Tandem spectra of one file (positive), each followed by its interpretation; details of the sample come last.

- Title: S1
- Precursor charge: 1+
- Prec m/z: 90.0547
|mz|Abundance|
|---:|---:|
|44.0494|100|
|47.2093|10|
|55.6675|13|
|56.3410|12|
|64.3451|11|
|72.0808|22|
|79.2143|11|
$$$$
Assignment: Tentatively Alanine, CC(N)C(=O)O (C3H7NO2, [M+H]+). (p = 0.51). tR 19.7 min. Collision energy 50.
Ranked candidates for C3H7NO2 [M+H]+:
  51% Alanine, CC(N)C(=O)O
  13% Sarcosine, CNCC(=O)O
  36% other
Peak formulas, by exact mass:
  44.0494 C2H6N+ (CH2O2 lost)

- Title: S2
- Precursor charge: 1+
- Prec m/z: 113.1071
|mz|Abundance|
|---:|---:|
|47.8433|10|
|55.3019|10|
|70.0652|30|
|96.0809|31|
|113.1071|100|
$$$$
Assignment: Ion formula C6H13N2+; adduct and structure open. (p = 1.00). tR 19.7 min. Collision energy 50.
Ranked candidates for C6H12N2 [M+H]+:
  6% 2,4,5-trimethyl-2,3-dihydro-1H-imidazole, CC1=C(C)NC(C)N1
  6% 5,6-dimethyl-1,2,3,6-tetrahydropyrazine, CC1=NCCNC1C
  6% 1,2,3,6,7,8-hexahydro-1,4-diazocine, C1=NCCNCCC1
  3% 1-[(2R)-pyrrolidin-2-yl]ethanimine, CC(=N)C1CCCN1
  79% other
Peak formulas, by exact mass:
  70.0652 C4H8N+ (C2H5N lost)
  96.0809 C6H10N+ (NH3 lost)
  113.1071 precursor

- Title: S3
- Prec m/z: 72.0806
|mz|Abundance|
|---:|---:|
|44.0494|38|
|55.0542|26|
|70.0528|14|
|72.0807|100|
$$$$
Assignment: Likely formula C4H9N ([M+H]+, ion C4H10N+). (p = 0.73). tR 19.7 min. Collision energy 50.
Ranked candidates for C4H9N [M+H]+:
  13% Pyrrolidine, C1CCNC1
  87% other
Peak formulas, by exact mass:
  44.0494 C2H6N+ (C2H4 lost)
  55.0542 C4H7+ (NH3 lost)
  72.0807 precursor

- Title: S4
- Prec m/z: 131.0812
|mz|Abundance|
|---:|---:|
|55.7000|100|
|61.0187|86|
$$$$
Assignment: Ion formula C5H11N2O2+; adduct and structure open. This scan alone may not settle the call. The spectrum may be mixed. tR 19.7 min. Collision energy 50.

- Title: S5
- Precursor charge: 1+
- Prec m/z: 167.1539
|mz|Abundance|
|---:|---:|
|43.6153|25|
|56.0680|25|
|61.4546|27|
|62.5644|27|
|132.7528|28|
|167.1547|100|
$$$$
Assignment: Best ion formula, uncertain: C10H19N2+. This scan alone may not settle the call. Much of the strong signal is not assigned to this ion. tR 19.7 min. Collision energy 50.

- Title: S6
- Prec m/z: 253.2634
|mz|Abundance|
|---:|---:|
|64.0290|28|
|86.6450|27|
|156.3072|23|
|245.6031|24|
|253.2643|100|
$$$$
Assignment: Best ion formula, uncertain: C16H33N2+. This scan alone may not settle the call. Much of the strong signal is not assigned to this ion. tR 19.7 min. Collision energy 50.

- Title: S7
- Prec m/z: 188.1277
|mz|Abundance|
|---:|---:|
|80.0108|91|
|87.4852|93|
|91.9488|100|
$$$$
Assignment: Best ion formula, uncertain: C9H18NO3+. This scan alone may not settle the call. Much of the strong signal is not assigned to this ion. tR 19.7 min. Collision energy 50.

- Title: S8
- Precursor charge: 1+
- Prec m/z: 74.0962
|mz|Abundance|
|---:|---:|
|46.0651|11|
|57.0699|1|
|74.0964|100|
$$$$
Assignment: Ion formula C4H12N+; adduct and structure open. Class: Organonitrogen compounds. (p = 1.00). tR 19.7 min. Collision energy 50.
Peak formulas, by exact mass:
  46.0651 C2H8N+ (C2H4 lost)
  57.0699 C4H9+ (NH3 lost)
  74.0964 precursor

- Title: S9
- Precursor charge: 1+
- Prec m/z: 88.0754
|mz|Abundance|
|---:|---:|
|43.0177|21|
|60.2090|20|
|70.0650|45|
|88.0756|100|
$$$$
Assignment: Likely formula C4H9NO ([M+H]+, ion C4H10NO+). (p = 0.88). tR 19.7 min. Collision energy 50.
Ranked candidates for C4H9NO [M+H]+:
  24% Dimethylacetamide, CC(=O)N(C)C
  7% 3-aminobutan-2-one, CC(=O)C(C)N
  4% pyrrolidin-3-ol, OC1CCNC1
  3% 2-(1-Aziridinyl)ethanol, OCCN1CC1
  62% other
Peak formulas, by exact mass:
  43.0177 C2H3O+ (C2H7N lost)
  70.0650 C4H8N+ (H2O lost)
  88.0756 precursor

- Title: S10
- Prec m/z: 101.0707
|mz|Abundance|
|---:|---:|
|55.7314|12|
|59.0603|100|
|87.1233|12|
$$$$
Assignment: Ion formula C4H9N2O+; adduct and structure open. This scan alone may not settle the call. (p = 0.97). tR 19.7 min. Collision energy 50.
Peak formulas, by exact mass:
  59.0603 C2H7N2+ (C2H2O lost)

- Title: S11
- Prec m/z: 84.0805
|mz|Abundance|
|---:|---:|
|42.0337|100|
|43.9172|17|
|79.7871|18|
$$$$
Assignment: Ion formula C5H10N+; adduct and structure open. May be an in-source fragment. (p = 0.99). tR 19.7 min. Collision energy 50.
Peak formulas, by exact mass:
  42.0337 C2H4N+ (C3H6 lost)

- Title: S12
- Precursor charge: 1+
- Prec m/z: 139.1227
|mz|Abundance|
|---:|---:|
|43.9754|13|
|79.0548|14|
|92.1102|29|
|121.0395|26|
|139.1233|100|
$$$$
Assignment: Ion formula C8H15N2+; adduct and structure open. This scan alone may not settle the call. The spectrum may be mixed. tR 19.7 min. Collision energy 50.

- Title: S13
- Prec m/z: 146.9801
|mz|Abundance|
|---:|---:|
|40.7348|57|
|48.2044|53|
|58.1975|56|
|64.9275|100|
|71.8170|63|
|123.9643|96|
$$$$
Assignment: Likely inorganic or metal-containing ion. (p = 0.80). tR 19.7 min. Collision energy 50.

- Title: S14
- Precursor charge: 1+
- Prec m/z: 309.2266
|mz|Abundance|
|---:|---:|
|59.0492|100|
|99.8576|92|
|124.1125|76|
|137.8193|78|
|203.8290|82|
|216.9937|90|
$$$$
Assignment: Ion formula C15H33O6+; adduct and structure open. This scan alone may not settle the call. Much of the strong signal is not assigned to this ion. tR 19.7 min. Collision energy 50.

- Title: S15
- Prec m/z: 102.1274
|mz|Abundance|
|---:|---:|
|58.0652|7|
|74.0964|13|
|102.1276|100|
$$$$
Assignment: Likely formula C6H15N ([M+H]+, ion C6H16N+). Class: Organonitrogen compounds. (p = 0.91). tR 19.7 min. Collision energy 50.
Ranked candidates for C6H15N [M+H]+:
  50% Triethylamine, CCN(CC)CC
  50% other
Peak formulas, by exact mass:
  58.0652 C3H8N+ (C3H8 lost)
  74.0964 C4H12N+ (C2H4 lost)
  102.1276 precursor

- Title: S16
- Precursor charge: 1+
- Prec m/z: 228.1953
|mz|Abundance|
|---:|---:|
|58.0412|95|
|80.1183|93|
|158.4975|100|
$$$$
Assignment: Ion formula C13H26NO2+; adduct and structure open. This scan alone may not settle the call. tR 19.7 min. Collision energy 50.

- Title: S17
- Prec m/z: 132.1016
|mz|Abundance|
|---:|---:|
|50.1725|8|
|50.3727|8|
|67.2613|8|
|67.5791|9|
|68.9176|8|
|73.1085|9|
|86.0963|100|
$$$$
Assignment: Likely formula C6H13NO2 ([M+H]+, ion C6H14NO2+). This scan alone may not settle the call. (p = 0.78). tR 19.8 min. Collision energy 50.
Ranked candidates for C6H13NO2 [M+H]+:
  31% Leucine, CC(C)CC(N)C(=O)O
  4% Isoleucine, CCC(C)C(N)C(=O)O
  65% other
Peak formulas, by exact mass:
  86.0963 C5H12N+ (CH2O2 lost)

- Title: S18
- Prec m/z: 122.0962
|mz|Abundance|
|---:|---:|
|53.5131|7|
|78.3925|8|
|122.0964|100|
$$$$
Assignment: Best ion formula, uncertain: C8H12N+. This ion alone may not settle the call. tR 19.8 min. Collision energy 50.

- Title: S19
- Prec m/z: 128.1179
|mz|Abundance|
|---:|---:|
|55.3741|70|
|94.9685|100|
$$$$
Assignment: Ion formula C6H14N3+; adduct and structure open. This scan alone may not settle the call. Much of the strong signal is not assigned to this ion. The spectrum may be mixed. tR 19.8 min. Collision energy 50.

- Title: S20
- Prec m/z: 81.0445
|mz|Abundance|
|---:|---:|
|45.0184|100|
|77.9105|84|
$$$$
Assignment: Ion formula C4H5N2+; adduct and structure open. This scan alone may not settle the call. Much of the strong signal is not assigned to this ion. The spectrum may be mixed. tR 19.8 min. Collision energy 50.

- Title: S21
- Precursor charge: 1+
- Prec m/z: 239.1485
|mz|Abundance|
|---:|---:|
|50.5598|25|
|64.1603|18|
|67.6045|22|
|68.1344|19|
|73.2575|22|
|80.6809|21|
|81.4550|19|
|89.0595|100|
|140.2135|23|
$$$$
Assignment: Ion formula C10H23O6+; adduct and structure open. This scan alone may not settle the call. Much of the strong signal is not assigned to this ion. tR 19.8 min. Collision energy 50.

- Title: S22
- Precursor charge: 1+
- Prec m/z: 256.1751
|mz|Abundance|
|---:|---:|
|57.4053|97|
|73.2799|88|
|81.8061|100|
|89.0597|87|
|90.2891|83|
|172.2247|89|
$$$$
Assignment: Ion formula C10H26NO6+; adduct and structure open. This ion alone may not settle the call. Much of the strong signal is not assigned to this ion. tR 19.8 min. Collision energy 50.

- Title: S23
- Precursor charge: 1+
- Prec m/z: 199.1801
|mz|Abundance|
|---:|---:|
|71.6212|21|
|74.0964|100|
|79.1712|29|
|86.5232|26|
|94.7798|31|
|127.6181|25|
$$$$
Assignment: Ion formula C11H23N2O+; adduct and structure open. This scan alone may not settle the call. Much of the strong signal is not assigned to this ion. tR 19.8 min. Collision energy 50.

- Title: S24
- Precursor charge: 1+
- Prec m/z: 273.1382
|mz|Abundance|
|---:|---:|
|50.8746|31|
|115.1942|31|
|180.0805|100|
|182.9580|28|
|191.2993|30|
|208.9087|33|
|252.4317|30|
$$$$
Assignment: Ion formula C19H17N2+; adduct and structure open. This scan alone may not settle the call. Much of the strong signal is not assigned to this ion. tR 19.8 min. Collision energy 50.

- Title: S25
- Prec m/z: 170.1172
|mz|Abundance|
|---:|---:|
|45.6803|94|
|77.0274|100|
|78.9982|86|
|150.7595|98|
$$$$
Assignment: Best ion formula, uncertain: C9H16NO2+. This scan alone may not settle the call. Much of the strong signal is not assigned to this ion. tR 19.8 min. Collision energy 50.

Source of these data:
MS platform: Thermo Orbitrap Exploris 240
Run details: run type: blank
Data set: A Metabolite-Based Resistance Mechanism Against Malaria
